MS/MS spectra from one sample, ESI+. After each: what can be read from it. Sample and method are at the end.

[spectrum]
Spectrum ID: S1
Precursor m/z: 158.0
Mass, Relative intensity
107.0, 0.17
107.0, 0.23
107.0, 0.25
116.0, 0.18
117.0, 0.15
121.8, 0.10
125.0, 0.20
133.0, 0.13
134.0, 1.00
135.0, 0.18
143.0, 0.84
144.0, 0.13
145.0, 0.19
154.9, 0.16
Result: Likely inorganic or metal-containing ion. Confidence 0.65. Elutes at 1558 s.

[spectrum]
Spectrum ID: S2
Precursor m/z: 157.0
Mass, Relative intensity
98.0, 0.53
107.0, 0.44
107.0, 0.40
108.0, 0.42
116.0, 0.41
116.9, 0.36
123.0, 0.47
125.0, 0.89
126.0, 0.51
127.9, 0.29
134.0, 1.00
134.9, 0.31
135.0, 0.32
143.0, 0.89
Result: Likely inorganic or metal-containing ion. Confidence 0.65. Elutes at 1563 s.

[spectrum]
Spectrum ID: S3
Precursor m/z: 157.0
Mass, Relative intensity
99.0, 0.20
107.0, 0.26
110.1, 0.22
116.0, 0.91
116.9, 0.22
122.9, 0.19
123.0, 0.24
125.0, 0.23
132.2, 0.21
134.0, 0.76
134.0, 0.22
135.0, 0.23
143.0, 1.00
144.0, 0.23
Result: Likely inorganic or metal-containing ion. Confidence 0.65. Elutes at 1577 s.

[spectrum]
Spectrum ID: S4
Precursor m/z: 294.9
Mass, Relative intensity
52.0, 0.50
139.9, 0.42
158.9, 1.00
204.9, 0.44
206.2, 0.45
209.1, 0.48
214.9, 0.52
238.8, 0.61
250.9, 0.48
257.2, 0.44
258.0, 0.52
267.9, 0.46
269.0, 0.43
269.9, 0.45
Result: Likely inorganic or metal-containing ion. Confidence 0.65. Elutes at 1601 s.

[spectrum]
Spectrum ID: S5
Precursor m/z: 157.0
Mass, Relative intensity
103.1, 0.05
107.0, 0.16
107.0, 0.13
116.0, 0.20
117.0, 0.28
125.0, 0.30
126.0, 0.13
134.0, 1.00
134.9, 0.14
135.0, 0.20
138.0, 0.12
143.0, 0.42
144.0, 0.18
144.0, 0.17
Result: Likely inorganic or metal-containing ion. Confidence 0.80. Elutes at 1603 s.

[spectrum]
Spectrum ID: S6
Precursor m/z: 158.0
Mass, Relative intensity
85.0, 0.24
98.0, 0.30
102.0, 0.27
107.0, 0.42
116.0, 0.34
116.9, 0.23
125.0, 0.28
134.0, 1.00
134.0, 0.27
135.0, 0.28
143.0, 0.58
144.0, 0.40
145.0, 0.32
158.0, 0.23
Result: Likely inorganic or metal-containing ion. Confidence 0.80. Elutes at 1610 s.

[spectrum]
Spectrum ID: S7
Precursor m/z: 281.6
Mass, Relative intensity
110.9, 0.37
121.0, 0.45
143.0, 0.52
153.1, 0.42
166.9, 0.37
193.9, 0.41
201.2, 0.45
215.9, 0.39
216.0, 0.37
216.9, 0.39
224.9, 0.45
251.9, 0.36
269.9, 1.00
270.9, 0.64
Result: Likely inorganic or metal-containing ion. Confidence 0.65. Elutes at 1615 s.

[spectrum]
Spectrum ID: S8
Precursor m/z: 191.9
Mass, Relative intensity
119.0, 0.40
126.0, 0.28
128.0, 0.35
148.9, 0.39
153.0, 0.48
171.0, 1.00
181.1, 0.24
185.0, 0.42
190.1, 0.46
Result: Likely inorganic or metal-containing ion. Confidence 0.65. Elutes at 1618 s.

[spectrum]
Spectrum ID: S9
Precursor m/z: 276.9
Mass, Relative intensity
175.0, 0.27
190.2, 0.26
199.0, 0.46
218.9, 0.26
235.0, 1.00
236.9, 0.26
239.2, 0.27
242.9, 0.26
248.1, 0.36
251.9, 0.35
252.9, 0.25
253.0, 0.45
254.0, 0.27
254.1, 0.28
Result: Likely inorganic or metal-containing ion. Confidence 0.65. Elutes at 1621 s.

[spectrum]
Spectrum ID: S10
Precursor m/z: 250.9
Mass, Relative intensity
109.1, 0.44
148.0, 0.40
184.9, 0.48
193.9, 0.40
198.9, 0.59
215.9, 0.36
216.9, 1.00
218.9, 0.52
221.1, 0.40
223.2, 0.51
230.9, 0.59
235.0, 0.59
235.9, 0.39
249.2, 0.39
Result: Likely inorganic or metal-containing ion. Confidence 0.65. Elutes at 1622 s.

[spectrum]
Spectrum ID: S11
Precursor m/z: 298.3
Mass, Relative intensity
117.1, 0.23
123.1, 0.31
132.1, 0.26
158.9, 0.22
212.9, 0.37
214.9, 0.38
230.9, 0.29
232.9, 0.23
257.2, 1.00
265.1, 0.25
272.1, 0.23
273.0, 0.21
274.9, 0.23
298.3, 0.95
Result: Tentative composition C20H44N+. Elutes at 1623 s.

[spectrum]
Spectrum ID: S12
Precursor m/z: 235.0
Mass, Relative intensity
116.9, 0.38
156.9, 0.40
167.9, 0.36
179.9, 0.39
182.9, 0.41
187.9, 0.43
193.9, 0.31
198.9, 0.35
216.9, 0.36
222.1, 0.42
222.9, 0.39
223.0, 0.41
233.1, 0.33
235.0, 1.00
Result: Likely inorganic or metal-containing ion. Confidence 0.65. Elutes at 1624 s.

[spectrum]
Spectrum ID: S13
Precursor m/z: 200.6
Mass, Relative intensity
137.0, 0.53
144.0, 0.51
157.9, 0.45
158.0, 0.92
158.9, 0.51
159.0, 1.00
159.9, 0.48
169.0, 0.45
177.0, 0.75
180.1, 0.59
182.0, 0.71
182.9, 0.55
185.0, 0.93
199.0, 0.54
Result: Likely inorganic or metal-containing ion. Confidence 0.65. Elutes at 1629 s.

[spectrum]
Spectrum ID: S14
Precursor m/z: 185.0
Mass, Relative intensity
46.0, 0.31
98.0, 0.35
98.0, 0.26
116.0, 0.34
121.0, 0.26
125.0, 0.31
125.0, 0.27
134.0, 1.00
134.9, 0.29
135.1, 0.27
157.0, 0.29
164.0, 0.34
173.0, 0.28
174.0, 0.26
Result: Likely inorganic or metal-containing ion. Confidence 0.65. Elutes at 1647 s.

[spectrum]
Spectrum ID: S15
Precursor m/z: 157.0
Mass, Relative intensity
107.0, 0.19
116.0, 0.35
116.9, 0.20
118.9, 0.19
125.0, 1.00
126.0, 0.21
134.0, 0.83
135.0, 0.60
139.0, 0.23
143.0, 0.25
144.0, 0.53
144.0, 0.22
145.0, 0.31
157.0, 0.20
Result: Likely inorganic or metal-containing ion. Confidence 0.65. Elutes at 1653 s.

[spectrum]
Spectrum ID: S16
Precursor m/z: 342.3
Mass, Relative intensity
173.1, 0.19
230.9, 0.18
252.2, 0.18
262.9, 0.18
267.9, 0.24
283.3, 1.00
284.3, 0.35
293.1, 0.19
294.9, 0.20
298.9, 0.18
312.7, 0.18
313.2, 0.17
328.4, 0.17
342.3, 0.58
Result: Tentative composition C21H44NO2+. Elutes at 1695 s.

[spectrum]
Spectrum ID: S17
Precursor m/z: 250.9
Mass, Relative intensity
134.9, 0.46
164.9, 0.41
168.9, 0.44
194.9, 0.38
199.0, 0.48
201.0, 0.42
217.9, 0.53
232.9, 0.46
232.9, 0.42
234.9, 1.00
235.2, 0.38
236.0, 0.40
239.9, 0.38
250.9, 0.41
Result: Likely inorganic or metal-containing ion. Confidence 0.65. Elutes at 1699 s.

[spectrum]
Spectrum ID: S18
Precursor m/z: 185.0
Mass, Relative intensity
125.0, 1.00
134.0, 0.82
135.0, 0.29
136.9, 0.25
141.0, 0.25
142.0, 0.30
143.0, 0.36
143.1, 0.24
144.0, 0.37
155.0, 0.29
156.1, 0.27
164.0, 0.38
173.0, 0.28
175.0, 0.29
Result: Likely inorganic or metal-containing ion. Confidence 0.65. Elutes at 1712 s.

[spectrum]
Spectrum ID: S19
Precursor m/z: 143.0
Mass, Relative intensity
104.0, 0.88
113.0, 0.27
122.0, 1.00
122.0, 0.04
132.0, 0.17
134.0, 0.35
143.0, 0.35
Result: Likely inorganic or metal-containing ion. Confidence 0.80. Elutes at 1717 s.

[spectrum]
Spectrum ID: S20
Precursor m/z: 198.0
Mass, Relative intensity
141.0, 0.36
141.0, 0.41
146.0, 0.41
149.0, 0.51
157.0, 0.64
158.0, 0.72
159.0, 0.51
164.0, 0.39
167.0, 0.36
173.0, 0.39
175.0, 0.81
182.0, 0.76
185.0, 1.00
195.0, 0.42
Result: Likely inorganic or metal-containing ion. Confidence 0.65. Elutes at 1717 s.

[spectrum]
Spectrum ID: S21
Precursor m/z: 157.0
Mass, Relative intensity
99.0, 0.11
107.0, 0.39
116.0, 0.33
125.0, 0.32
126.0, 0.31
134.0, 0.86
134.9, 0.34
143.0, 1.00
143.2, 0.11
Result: Likely inorganic or metal-containing ion. Confidence 0.65. Elutes at 1760 s.

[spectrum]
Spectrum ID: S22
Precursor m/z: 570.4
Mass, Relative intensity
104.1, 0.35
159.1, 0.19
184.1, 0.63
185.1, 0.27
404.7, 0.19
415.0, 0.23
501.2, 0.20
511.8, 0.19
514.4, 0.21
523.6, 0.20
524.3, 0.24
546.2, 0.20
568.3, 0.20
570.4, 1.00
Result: Tentative composition C30H53NO7P+. Elutes at 1857 s.

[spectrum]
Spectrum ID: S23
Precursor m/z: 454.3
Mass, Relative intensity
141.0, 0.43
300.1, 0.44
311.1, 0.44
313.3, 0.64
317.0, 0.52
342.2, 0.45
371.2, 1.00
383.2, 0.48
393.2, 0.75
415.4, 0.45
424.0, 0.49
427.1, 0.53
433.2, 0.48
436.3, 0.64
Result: Tentative composition C21H45NO7P+. Elutes at 1886 s.

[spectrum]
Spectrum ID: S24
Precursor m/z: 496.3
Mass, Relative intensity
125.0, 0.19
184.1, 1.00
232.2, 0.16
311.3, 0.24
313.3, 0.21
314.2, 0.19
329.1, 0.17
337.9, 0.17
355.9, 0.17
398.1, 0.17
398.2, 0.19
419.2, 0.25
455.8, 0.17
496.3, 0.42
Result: Tentative composition C24H51NO7P+. Elutes at 1890 s.

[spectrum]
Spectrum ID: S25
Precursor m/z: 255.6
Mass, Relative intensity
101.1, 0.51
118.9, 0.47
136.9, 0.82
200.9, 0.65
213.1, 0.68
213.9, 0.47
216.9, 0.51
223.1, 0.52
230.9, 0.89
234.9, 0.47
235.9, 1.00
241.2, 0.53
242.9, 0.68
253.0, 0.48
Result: Likely inorganic or metal-containing ion. Confidence 0.65. Elutes at 1891 s.

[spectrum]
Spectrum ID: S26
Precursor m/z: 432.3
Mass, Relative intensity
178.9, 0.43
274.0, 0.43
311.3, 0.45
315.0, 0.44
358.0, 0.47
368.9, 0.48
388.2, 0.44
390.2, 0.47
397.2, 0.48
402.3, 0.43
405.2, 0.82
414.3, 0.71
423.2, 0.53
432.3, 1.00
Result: Tentative composition C26H42NO4+. Elutes at 1912 s.

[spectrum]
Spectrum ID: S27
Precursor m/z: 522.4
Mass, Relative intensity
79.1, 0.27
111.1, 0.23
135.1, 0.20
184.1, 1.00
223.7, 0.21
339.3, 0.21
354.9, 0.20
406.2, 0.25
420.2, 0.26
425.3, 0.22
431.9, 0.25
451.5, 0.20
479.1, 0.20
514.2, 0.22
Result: Tentative composition C26H53NO7P+. Elutes at 1917 s.

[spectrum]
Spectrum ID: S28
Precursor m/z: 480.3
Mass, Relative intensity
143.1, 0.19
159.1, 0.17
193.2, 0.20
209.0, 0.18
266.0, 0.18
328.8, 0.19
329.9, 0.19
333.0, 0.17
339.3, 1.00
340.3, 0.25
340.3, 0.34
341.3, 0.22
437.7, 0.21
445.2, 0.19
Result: Tentative composition C23H47NO7P+. Elutes at 1923 s.

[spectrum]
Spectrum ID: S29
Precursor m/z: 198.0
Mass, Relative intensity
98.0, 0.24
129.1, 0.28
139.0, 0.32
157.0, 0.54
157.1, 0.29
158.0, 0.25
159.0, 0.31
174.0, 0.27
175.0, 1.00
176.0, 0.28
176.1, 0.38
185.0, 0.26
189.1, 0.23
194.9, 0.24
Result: Likely inorganic or metal-containing ion. Confidence 0.65. Elutes at 1939 s.

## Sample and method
MS platform: maXis
Study design: Mass spectrometry of mouse samples from a maternal immune stimulation model of autism. Samples cover feces, intestine, cecum, brain and serum, plus plant feed and control runs.
Run details: dose: 2 mg per 100 uL; material: plant feed; run type: medium control
Study: Autism MIA mouse model 20140808
Accession: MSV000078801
